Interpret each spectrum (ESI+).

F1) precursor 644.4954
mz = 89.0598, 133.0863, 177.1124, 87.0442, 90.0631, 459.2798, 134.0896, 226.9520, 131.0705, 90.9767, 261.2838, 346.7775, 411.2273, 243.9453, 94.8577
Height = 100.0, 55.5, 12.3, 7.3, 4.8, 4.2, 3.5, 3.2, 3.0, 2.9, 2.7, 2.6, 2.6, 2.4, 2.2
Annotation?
Likely formula C32H66O11 ([M+NH4]+, ion C32H70NO11+). Likely class: Organooxygen compounds. Observed at 6.8 min.
Ranked candidates for C32H66O11 [M+NH4]+: 37% CCCCCCCCCCCCOCCOCCOCCOCCOCCOCCOCCOCCOCCOCCO | 6% CC(C)CC(C)CC(CC(C)C)OCCOCCOCCOCCOCCOCCOCCOCCOCCOCCO | 4% CCCCCCCCCCC(C)OCCOCCOCCOCCOCCOCCOCCOCCOCCOCCO (in silico) | 53% not listed
Peak assignments: m/z 87.0442 C4H7O2+ | m/z 89.0598 C4H9O2+ | m/z 133.0863 C6H13O3+ | m/z 177.1124 C8H17O4+ | m/z 459.2798 C20H43O11+

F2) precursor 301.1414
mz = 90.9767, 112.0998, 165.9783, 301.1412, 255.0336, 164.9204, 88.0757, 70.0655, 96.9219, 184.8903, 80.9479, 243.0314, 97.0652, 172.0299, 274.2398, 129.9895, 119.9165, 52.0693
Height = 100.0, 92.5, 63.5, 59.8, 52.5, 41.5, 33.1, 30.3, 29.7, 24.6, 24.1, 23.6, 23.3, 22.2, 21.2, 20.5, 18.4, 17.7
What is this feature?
Small ions: 97.0652 C6H9O+, 88.0757 C4H10NO+, 70.0655 C4H8N+. No confident formula. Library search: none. Observed at 6.8 min.

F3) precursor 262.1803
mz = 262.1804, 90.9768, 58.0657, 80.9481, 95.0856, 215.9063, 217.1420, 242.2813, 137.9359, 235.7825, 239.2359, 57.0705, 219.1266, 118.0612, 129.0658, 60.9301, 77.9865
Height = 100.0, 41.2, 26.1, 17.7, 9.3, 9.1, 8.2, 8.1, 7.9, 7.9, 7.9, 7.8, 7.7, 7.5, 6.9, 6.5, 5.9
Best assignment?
Best ion formula, uncertain: C16H24NO2+. Observed at 6.8 min.

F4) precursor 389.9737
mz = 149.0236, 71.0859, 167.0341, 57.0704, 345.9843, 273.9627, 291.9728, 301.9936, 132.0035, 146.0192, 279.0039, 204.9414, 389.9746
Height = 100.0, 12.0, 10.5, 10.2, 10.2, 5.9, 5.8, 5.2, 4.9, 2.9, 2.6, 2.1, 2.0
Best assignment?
Precursor loses CO2 to 345.9843. Small ions: 71.0859 C5H11+, 57.0704 C4H9+. No confident formula. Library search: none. Observed at 6.7 min.

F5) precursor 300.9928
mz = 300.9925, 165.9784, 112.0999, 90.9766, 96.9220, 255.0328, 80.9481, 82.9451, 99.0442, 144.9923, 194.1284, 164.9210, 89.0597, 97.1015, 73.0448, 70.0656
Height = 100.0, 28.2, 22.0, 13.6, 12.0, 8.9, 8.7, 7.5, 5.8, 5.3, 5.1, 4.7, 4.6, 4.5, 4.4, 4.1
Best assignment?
Best ion formula, uncertain: C14H9N2S3+. This scan alone may not settle the call. Observed at 6.8 min.

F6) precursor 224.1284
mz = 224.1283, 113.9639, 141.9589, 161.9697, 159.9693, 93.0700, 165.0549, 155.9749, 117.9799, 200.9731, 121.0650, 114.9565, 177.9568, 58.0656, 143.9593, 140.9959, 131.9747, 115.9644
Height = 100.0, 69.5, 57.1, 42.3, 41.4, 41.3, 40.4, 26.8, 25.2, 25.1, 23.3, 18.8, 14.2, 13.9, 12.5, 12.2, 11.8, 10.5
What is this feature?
Best ion formula, uncertain: C12H18NO3+. This spectrum alone may not be enough to confirm it. Some main peaks are unassigned, so the spectrum may be mixed. Observed at 6.7 min.

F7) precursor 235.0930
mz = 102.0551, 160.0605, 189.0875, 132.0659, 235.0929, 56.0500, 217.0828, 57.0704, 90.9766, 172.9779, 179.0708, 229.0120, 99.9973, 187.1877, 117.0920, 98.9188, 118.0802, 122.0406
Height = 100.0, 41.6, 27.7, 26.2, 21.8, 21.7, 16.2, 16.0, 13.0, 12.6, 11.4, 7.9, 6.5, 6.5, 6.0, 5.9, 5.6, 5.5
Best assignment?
Tentatively Ethylenediaminetriacetic acid, O=C(O)CNCCN(CC(=O)O)CC(=O)O (C8H14N2O6, [M+H]+). Likely class: Carboxylic acids and derivatives. Observed at 6.7 min.
Ranked candidates for C8H14N2O6 [M+H]+: 68% Ethylenediaminetriacetic acid, O=C(O)CNCCN(CC(=O)O)CC(=O)O | 32% not listed
Peak assignments: m/z 56.0500 C3H6N+ | m/z 57.0704 C4H9+ | m/z 102.0551 C4H8NO2+ | m/z 117.0920 C6H13O2+ | m/z 132.0659 C5H10NO3+ | m/z 160.0605 C6H10NO4+ loss of C2H5NO2 | m/z 189.0875 C7H13N2O4+ loss of CH2O2 | m/z 217.0828 C8H13N2O5+ loss of H2O | m/z 235.0929 C8H15N2O6+ (precursor)

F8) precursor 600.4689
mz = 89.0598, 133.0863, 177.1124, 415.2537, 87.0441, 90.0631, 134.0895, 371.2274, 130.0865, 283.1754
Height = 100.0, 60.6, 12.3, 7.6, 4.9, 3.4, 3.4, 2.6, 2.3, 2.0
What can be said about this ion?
[M+NH4]+ of C30H62O10; probably Polidocanol, CCCCCCCCCCCCOCCOCCOCCOCCOCCOCCOCCOCCOCCO or a near isomer. Likely class: Organooxygen compounds. Observed at 6.9 min.
Ranked candidates for C30H62O10 [M+NH4]+: 86% Polidocanol, CCCCCCCCCCCCOCCOCCOCCOCCOCCOCCOCCOCCOCCO | 14% not listed
Peak assignments: m/z 87.0441 C4H7O2+ | m/z 89.0598 C4H9O2+ | m/z 133.0863 C6H13O3+ | m/z 177.1124 C8H17O4+ | m/z 415.2537 C18H39O10+

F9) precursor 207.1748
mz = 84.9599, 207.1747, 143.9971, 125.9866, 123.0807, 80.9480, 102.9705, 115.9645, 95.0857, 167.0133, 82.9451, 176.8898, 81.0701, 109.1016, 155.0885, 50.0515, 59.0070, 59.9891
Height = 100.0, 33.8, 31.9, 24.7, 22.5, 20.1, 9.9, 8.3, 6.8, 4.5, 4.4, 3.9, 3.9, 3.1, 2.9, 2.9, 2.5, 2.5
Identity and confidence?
Composition C14H23O+; not identified further. This scan alone may not settle the call. Some main peaks are unassigned, so the spectrum may be mixed. Observed at 6.7 min.

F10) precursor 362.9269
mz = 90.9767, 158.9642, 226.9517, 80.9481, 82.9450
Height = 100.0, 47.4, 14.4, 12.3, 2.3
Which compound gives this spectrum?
Likely inorganic or metal-containing ion. Observed at 6.9 min.

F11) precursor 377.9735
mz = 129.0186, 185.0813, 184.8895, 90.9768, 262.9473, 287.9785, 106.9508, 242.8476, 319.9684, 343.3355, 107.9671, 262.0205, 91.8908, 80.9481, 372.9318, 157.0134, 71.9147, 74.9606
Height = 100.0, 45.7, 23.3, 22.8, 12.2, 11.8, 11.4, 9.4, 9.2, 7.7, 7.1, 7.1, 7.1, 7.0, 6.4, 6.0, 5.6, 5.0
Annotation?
Likely inorganic or metal-containing ion. Observed at 6.7 min.

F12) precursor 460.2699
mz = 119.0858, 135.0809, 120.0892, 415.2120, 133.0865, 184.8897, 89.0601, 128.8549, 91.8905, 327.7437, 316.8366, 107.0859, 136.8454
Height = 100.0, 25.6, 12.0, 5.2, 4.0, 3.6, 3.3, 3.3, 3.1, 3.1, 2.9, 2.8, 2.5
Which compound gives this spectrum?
Ranked ion formulas (unconfirmed): C26H38NO6+ (62% of fragment height). Under C26H38NO6+: assigned ions: 415.2120 C24H31O6+, 135.0809 C9H11O+, 119.0858 C9H11+. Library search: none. Observed at 6.8 min.

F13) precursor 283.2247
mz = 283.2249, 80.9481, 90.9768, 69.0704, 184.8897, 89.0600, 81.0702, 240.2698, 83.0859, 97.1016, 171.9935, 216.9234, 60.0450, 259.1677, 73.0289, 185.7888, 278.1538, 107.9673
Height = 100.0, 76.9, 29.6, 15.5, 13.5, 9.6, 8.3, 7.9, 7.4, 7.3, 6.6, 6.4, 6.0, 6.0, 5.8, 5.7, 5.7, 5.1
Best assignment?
Likely inorganic or metal-containing ion. This scan alone may not settle the call. Observed at 6.8 min.

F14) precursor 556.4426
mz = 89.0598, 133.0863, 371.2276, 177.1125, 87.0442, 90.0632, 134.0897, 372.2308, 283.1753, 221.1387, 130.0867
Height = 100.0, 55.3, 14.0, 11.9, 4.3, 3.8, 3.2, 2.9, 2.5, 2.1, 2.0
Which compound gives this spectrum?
[M+NH4]+ of C28H58O9; probably Octaethylene glycol monododecyl ether, CCCCCCCCCCCCOCCOCCOCCOCCOCCOCCOCCOCCO or a near isomer. Likely class: Organooxygen compounds. Observed at 6.9 min.
Ranked candidates for C28H58O9 [M+NH4]+: 74% Octaethylene glycol monododecyl ether, CCCCCCCCCCCCOCCOCCOCCOCCOCCOCCOCCOCCO | 26% not listed
Peak assignments: m/z 87.0442 C4H7O2+ | m/z 89.0598 C4H9O2+ | m/z 133.0863 C6H13O3+ | m/z 177.1125 C8H17O4+ | m/z 371.2276 C16H35O9+

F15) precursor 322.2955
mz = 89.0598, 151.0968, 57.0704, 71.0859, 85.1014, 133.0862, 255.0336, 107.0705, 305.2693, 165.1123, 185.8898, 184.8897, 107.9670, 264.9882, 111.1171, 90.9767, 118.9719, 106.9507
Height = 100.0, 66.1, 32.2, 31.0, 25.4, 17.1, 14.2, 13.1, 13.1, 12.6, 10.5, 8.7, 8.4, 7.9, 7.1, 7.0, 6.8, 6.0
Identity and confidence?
Tentatively 2-[2-(2-undecoxyethoxy)ethoxy]ethanol, CCCCCCCCCCCOCCOCCOCCO or a related isomer (C17H36O4, [M+NH4]+). Likely class: Organooxygen compounds. Observed at 6.8 min.
Ranked candidates for C17H36O4 [M+NH4]+: 70% 2-[2-(2-undecoxyethoxy)ethoxy]ethanol, CCCCCCCCCCCOCCOCCOCCO | 30% not listed
Peak assignments: m/z 57.0704 C4H9+ | m/z 71.0859 C5H11+ | m/z 85.1014 C6H13+ | m/z 107.0705 C4H11O3+ | m/z 111.1171 C8H15+ | m/z 151.0968 C6H15O4+ | m/z 165.1123 C7H17O4+ | m/z 305.2693 C17H37O4+ loss of NH3

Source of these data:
Species: Rattus norvegicus
Acquired on: Q Exactive
Sex: male
Project: Nicotine Feeding Response Metabolomics
Keywords: nicotine, untargetted metabolomics
